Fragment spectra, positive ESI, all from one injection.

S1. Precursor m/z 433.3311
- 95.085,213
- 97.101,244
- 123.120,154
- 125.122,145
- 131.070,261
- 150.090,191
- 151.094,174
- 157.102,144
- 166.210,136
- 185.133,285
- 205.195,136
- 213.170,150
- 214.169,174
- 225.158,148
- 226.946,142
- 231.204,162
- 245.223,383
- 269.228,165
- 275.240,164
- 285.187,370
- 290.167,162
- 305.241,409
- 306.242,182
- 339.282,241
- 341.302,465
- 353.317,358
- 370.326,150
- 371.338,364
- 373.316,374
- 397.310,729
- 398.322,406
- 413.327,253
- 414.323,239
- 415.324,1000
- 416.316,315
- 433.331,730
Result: Best ion formula, uncertain: C27H45O4+. Some main peaks are unassigned, so the spectrum may be mixed. RT = 7.0 min

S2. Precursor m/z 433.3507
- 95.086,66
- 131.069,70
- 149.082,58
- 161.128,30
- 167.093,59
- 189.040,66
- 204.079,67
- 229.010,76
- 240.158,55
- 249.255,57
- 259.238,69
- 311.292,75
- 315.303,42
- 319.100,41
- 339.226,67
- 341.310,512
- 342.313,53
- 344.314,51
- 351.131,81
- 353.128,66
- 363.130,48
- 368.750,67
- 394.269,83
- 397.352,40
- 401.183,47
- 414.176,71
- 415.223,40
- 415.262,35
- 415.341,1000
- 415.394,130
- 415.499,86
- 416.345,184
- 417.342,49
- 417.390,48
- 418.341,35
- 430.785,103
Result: Best ion formula, uncertain: C24H49O6+. (p = 0.58). RT = 7.4 min.
Annotated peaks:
m/z 415.341 C24H47O5+
m/z 315.303 C23H39+
m/z 311.292 C20H39O2+
m/z 167.093 C6H15O5+
m/z 149.082 C6H13O4+
m/z 131.069 C6H11O3+
m/z 95.086 C7H11+
Structure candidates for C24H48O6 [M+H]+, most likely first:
3-(2,3-Dihydroxypropoxy)-2-hydroxypropyl stearate, CCCCCCCCCCCCCCCCCC(=O)OCC(O)COCC(O)CO, p=0.47
other, p=0.53

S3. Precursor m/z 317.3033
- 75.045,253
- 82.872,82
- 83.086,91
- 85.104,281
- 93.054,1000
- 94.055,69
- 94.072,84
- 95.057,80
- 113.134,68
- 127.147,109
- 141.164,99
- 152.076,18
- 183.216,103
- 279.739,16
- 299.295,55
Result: Probably MG O-16:0, C19H40O3, as [M+H]+. (p = 0.90). RT = 7.6 min.
Annotated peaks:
m/z 299.295 C19H39O2+
m/z 141.164 C10H21+
m/z 127.147 C9H19+
m/z 113.134 C8H17+
m/z 93.054 C3H9O3+
m/z 83.086 C6H11+
m/z 75.045 C3H7O2+

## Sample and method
Organism or sample type: Homo sapiens
MS platform: maXis
Sample: method: C18 reverse phase, ESI positive, maXis; extract: ethanol-water 1:1; clinical group: healthy; material: facial skin swab
Title: Shiseido skin samples
Keywords: skin, beauty products
